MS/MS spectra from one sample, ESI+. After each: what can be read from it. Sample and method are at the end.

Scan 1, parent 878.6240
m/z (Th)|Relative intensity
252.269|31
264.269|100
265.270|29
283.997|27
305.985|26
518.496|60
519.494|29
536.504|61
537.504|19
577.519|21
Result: A weak lead: Hex2Cer 34:1;O3, C46H87NO14, [M+H]+. Eluted at 9.4 min.
Annotated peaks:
- m/z 577.519 C37H69O4+
- m/z 536.504 C34H66NO3+
- m/z 518.496 C34H64NO2+
- m/z 305.985 C9H6O12+•
- m/z 264.269 C18H34N+
- m/z 252.269 C17H34N+

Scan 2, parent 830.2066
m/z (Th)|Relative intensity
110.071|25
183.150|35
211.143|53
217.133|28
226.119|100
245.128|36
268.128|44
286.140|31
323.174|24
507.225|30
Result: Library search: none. No formula scored well. Small ions: 110.071 C5H8N3+. Often a marker: 110.071 (histidine immonium); isomers are possible. Eluted at 5.0 min.

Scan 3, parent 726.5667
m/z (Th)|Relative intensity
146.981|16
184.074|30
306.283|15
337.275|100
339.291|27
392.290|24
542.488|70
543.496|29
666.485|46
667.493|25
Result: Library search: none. No formula scored well. Mass differences fit C3H9N to 667.493. Eluted at 8.8 min.

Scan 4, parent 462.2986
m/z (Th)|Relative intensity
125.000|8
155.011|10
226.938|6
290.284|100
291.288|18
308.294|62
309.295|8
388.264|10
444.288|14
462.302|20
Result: Likely the lipid LPE O-18:3 (C23H44NO6P, [M+H]+). Eluted at 6.4 min.
Annotated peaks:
- m/z 462.302 C23H45NO6P+ (precursor)
- m/z 444.288 C23H43NO5P+ loss of H2O
- m/z 308.294 C20H38NO+
- m/z 290.284 C20H36N+
- m/z 155.011 C3H8O5P+
- m/z 125.000 C2H6O4P+

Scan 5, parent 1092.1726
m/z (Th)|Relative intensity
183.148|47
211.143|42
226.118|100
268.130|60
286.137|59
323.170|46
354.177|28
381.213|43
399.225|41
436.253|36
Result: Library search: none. No formula scored well. Eluted at 5.3 min.

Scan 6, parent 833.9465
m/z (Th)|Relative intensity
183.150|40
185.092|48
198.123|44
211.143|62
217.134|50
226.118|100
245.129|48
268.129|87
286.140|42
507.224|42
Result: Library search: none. No formula scored well. Eluted at 5.0 min.

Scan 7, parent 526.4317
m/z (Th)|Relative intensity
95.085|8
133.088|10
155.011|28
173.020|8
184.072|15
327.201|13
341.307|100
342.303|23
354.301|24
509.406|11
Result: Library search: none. Candidate ion formulas, none certain: C31H57N3NaO2+ 0.66. Top candidate: [M+Na]+ of C31H57N3O2. Under C31H57N3NaO2+: fragment formulas: 509.406 C31H54N2NaO2+, 95.085 C7H11+. Mass differences fit NH3 to 509.406. Eluted at 7.6 min.

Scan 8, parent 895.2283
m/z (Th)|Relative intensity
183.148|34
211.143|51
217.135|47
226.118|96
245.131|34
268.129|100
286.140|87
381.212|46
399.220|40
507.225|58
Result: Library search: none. No formula scored well. Eluted at 5.2 min.

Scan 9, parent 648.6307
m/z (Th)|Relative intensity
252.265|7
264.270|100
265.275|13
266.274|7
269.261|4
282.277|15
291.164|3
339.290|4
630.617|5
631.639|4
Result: A weak lead: Cer 42:2;O2, C42H81NO3, [M+H]+. Eluted at 11.4 min.
Annotated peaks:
- m/z 630.617 C42H80NO2+ loss of H2O
- m/z 339.290 C21H39O3+
- m/z 264.270 C18H34N+

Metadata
Sample origin: Homo sapiens
Instrument: maXis
Study design: Untargeted LC-MS/MS metabolomics of human breast milk samples from healthy donors, extracted with methanol-water and run in plates alongside solvent blanks. The deposit is a sample collection without an intervention or group comparison.
Clinical group: healthy
Material: breast milk
Extract: methanol-water (4:1)
Method: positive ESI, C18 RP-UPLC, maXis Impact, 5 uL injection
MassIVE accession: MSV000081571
